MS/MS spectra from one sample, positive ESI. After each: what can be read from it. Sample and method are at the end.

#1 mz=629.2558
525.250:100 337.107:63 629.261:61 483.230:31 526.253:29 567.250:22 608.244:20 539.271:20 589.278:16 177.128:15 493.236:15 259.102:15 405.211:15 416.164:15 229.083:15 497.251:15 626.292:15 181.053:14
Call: Tentative composition C31H42NaO12+. Estimated probability 0.59. It comes off at 3.8 min.
Peak assignments: 177.128 C12H17O+; 229.083 C12H14NaO3+; 259.102 C8H19O9+; 567.250 C28H39O12+ (loss of C3H3Na); 629.261 precursor

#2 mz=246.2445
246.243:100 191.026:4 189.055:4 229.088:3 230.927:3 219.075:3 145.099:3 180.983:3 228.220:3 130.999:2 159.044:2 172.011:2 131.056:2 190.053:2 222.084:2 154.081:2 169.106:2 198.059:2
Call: Tentative composition C14H32NO2+. This scan alone may not settle the call. It comes off at 4.2 min.

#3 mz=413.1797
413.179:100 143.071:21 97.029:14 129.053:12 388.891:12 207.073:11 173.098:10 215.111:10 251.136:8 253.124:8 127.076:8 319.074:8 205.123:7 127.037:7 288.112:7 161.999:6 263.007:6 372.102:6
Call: Tentative composition C20H29O9+. This scan alone may not settle the call. It comes off at 3.8 min.

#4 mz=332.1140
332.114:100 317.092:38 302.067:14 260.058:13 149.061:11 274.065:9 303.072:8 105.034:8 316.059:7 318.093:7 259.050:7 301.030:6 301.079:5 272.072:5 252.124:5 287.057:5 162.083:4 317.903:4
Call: Likely formula C17H17NO6 ([M+H]+, ion C17H18NO6+). This scan alone may not settle the call. Estimated probability 0.79. It comes off at 4.3 min.
Peak assignments: 105.034 C7H5O+; 149.061 C9H9O2+; 260.058 C13H10NO5+ (loss of C4H8O); 287.057 C15H11O6+ (loss of C2H7N); 302.067 C15H12NO6+ (loss of C2H6); 332.114 precursor

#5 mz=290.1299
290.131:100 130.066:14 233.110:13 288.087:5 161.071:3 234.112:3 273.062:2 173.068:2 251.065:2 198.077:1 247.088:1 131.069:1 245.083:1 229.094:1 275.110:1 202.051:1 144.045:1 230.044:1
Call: Likely formula C18H15N3O ([M+H]+, ion C18H16N3O+). This scan alone may not settle the call. Estimated probability 0.75. It comes off at 3.8 min.
Peak assignments: 130.066 C9H8N+; 144.045 C9H6NO+; 161.071 C9H9N2O+; 233.110 C16H13N2+ (loss of C2H3NO); 247.088 C16H11N2O+ (loss of C2H5N); 290.131 precursor
Chance of each structure for C18H15N3O [M+H]+: 0.15 O=C1Nc2ccccc2C12NCCc1c2[nH]c2ccccc12; 0.03 O=C1Nc2ccccc2C12NCCc1[nH]c3ccccc3c12; 0.82 none of these

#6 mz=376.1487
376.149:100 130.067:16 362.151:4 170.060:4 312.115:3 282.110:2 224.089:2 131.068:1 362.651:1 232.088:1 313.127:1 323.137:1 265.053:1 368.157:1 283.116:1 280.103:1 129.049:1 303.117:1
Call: Tentative composition C22H22N3OS+. This scan alone may not settle the call. Estimated probability 0.71. It comes off at 3.9 min.
Peak assignments: 129.049 C5H9N2S+; 130.067 C9H8N+; 170.060 C11H8NO+; 232.088 C15H10N3+; 283.116 C18H19OS+ (loss of C4H3N3); 376.149 precursor

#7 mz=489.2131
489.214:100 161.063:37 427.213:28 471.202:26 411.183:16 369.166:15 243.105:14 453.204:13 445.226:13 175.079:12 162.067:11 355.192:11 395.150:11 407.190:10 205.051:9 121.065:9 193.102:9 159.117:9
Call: Tentative composition C26H33O9+. Estimated probability 0.76. It comes off at 4.3 min.
Peak assignments: 121.065 C8H9O+; 159.117 C12H15+; 193.102 C15H13+; 205.051 C11H9O4+; 355.192 C22H27O4+; 395.150 C23H23O6+ (loss of C3H10O3); 407.190 C25H27O5+ (loss of CH6O4); 411.183 C24H27O6+ (loss of C2H6O3); 427.213 C25H31O6+ (loss of CH2O3); 445.226 C25H33O7+ (loss of CO2); 471.202 C26H31O8+ (loss of H2O); 489.214 precursor
Chance of each structure for C26H32O9 [M+H]+: 0.06 isolimonoic acid, CC1(C)OCC2(C(O)CC(=O)O)C1CC(=O)C1(C)C2CCC2(C)C(c3ccoc3)OC(=O)C3OC321; 0.04 Ichangin, CC(C)(O)C1CC(=O)C2(C)C(CCC3(C)C(c4ccoc4)OC(=O)C4OC432)C12COC(=O)CC2O; 0.04 Limonoate A-ring-lactone, CC1(C)OC2CC(=O)OCC23C1CC(=O)C1(C)C3CCC(C)(C(O)c2ccoc2)C12OC2C(=O)O; 0.86 none of these

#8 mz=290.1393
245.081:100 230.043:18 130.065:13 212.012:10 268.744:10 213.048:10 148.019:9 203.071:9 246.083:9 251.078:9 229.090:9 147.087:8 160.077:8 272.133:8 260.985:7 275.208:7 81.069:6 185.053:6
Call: Tentative composition C16H20NO4+. Estimated probability 0.67. It comes off at 3.9 min.
Peak assignments: 81.069 C6H9+; 130.065 C9H8N+; 160.077 C10H10NO+; 203.071 C12H11O3+ (loss of C4H9NO); 245.081 C14H13O4+ (loss of C2H7N)

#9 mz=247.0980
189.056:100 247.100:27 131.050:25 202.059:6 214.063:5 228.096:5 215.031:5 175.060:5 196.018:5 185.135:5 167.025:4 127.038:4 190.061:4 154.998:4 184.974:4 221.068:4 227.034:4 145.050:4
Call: Likely formula C14H14O4 ([M+H]+, ion C14H15O4+). This scan alone may not settle the call. Estimated probability 0.81. It comes off at 3.8 min.
Peak assignments: 127.038 C6H7O3+; 131.050 C9H7O+; 189.056 C11H9O3+ (loss of C3H6O); 247.100 precursor
Chance of each structure for C14H14O4 [M+H]+: 0.18 Diallyl phthalate, C=CCOC(=O)c1ccccc1C(=O)OCC=C; 0.07 7-methoxy-8-(3-oxobutyl)chromen-2-one, COc1ccc2ccc(=O)oc2c1CCC(C)=O; 0.03 8-methoxy-3-methylidene-4-(2-oxopropyl)-4H-chromen-2-one, C=C1C(=O)Oc2c(OC)cccc2C1CC(C)=O; 0.72 none of these

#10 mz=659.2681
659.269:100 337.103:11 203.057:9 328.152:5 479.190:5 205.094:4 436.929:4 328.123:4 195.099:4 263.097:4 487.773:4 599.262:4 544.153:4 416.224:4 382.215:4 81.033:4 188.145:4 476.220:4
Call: Likely formula C32H44O13 ([M+Na]+, ion C32H44NaO13+). This ion alone may not settle the call. Estimated probability 0.87. It comes off at 4.3 min.
Peak assignments: 81.033 C5H5O+; 195.099 C9H16NaO3+; 203.057 C8H11O6+; 659.269 precursor

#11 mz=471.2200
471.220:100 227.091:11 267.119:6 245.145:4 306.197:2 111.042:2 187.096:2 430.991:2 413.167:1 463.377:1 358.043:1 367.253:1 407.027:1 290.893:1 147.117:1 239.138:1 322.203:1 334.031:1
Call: Ion formula C21H36NaO10+; adduct and structure open. This scan alone may not settle the call. It comes off at 4.3 min.

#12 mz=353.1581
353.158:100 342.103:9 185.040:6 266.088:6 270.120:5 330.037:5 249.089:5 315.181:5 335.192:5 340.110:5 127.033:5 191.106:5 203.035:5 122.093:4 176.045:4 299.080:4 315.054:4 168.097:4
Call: Tentative composition C16H26NaO7+. This scan alone may not settle the call. It comes off at 3.9 min.

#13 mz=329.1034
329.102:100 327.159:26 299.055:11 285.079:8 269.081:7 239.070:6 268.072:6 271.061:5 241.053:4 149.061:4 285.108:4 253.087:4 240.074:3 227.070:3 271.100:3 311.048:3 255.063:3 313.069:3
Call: Tentative composition C18H17O6+. Estimated probability 0.68. It comes off at 4.1 min.
Peak assignments: 149.061 C9H9O2+; 227.070 C14H11O3+; 239.070 C15H11O3+ (loss of C3H6O3); 241.053 C14H9O4+ (loss of C4H8O2); 253.087 C16H13O3+ (loss of C2H4O3); 269.081 C16H13O4+ (loss of C2H4O2); 271.061 C15H11O5+ (loss of C3H6O); 285.079 C16H13O5+ (loss of C2H4O); 299.055 C16H11O6+ (loss of C2H6); 313.069 C17H13O6+ (loss of CH4); 329.102 precursor
Chance of each structure for C18H16O6 [M+H]+: 0.07 4'-Hydroxy-5,6,7-trimethoxyflavone, COc1cc2oc(-c3ccc(O)cc3)cc(=O)c2c(OC)c1OC; 0.04 3'-Hydroxy-5,7,4'-trimethoxy-4-phenylcoumarin, COc1cc(OC)c2c(-c3ccc(OC)c(O)c3)cc(=O)oc2c1; 0.04 3-hydroxy-1,6,7-trimethoxy-2-methylanthracene-9,10-dione, COc1cc2c(cc1OC)C(=O)c1c(cc(O)c(C)c1OC)C2=O; 0.85 none of these

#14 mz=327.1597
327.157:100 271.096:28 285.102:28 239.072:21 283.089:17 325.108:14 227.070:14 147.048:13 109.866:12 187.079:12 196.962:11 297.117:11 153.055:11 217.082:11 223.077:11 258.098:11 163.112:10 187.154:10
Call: Tentative composition C20H23O4+. It comes off at 4.0 min.

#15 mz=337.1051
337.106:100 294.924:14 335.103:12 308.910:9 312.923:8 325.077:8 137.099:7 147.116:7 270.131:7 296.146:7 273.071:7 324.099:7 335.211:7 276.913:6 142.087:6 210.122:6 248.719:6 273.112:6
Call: Tentative composition C20H17O5+. This scan alone may not settle the call. It comes off at 3.9 min.

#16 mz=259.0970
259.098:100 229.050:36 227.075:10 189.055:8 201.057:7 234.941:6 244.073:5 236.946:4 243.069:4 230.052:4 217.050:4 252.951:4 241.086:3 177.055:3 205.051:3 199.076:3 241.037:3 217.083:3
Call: Likely formula C15H14O4 ([M+H]+, ion C15H15O4+). Estimated probability 0.87. It comes off at 4.1 min.
Peak assignments: 177.055 C10H9O3+ (loss of C5H6O); 189.055 C11H9O3+ (loss of C4H6O); 199.076 C13H11O2+ (loss of C2H4O2); 201.057 C12H9O3+ (loss of C3H6O); 205.051 C11H9O4+ (loss of C4H6); 217.050 C12H9O4+ (loss of C3H6); 229.050 C13H9O4+ (loss of C2H6); 241.086 C15H13O3+ (loss of H2O); 243.069 C14H11O4+ (loss of CH4); 259.098 precursor
Chance of each structure for C15H14O4 [M+H]+: 0.24 Xanthoxyletin, COc1c2c(cc3oc(=O)ccc13)OC(C)(C)C=C2; 0.07 5-Methoxyseselin, COc1cc2c(c3oc(=O)ccc13)C=CC(C)(C)O2; 0.69 none of these

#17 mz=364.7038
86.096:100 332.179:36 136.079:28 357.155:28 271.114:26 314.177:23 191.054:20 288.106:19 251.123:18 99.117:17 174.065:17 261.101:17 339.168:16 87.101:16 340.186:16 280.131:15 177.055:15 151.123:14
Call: By mass alone: 99.117 C7H15+, 86.096 C5H12N+. No confident formula. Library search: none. It comes off at 3.9 min.

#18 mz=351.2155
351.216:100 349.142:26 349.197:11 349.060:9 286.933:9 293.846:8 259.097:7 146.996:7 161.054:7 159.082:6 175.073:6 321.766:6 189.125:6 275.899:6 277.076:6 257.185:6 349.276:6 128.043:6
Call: Tentative composition C18H32NaO5+. This ion alone may not settle the call. It comes off at 4.2 min.

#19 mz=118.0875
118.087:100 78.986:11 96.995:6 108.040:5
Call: Ion formula C5H12NO2+; adduct and structure open. This scan alone may not settle the call. It comes off at 4.1 min.

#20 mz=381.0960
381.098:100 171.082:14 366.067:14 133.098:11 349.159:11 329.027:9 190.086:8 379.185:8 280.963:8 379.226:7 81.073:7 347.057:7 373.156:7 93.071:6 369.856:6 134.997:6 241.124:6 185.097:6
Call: Tentative composition C19H18NaO7+. This scan alone may not settle the call. It comes off at 4.1 min.

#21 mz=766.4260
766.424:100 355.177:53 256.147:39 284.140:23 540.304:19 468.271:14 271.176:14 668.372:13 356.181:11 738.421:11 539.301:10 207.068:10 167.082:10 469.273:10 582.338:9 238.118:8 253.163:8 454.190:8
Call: Likely formula C38H55N9O8 ([M+H]+, ion C38H56N9O8+). Likely class: Carboxylic acids and derivatives. This scan alone may not settle the call. Estimated probability 0.89. It comes off at 4.3 min.
Peak assignments: 167.082 C8H11N2O2+; 207.068 C12H7N4+; 253.163 C7H21N6O4+; 454.190 C25H28NO7+; 766.424 precursor

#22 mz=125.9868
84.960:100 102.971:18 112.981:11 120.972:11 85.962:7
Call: Reads as calcium adduct ion (CaC3H4NO2+). This scan alone may not settle the call. Estimated probability 0.86. It comes off at 4.2 min.

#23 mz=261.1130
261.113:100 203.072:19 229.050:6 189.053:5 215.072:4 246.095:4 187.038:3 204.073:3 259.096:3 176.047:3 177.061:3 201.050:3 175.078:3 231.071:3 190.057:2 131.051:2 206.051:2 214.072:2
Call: Tentative composition C15H17O4+. It comes off at 4.0 min.

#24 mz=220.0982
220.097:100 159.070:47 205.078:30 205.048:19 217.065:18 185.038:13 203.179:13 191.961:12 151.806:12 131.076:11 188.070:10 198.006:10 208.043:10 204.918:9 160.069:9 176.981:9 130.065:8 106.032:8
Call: Tentative composition C12H14NO3+. It comes off at 3.9 min.

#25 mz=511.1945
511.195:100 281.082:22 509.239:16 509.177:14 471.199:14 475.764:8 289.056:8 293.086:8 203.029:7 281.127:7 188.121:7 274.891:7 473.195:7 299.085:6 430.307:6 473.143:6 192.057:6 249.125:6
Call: Tentative composition C26H32NaO9+. It comes off at 4.3 min.

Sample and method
Organism or sample type: Citrus sinensis
Mass spectrometer: maXis 4G
Preparation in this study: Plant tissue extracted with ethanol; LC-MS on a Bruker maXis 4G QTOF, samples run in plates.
Health: Survivor
Hlb disease rating: 1
Genotype: rootstock: Swingle
Strain: Hamlin
Material: Leaf
Title: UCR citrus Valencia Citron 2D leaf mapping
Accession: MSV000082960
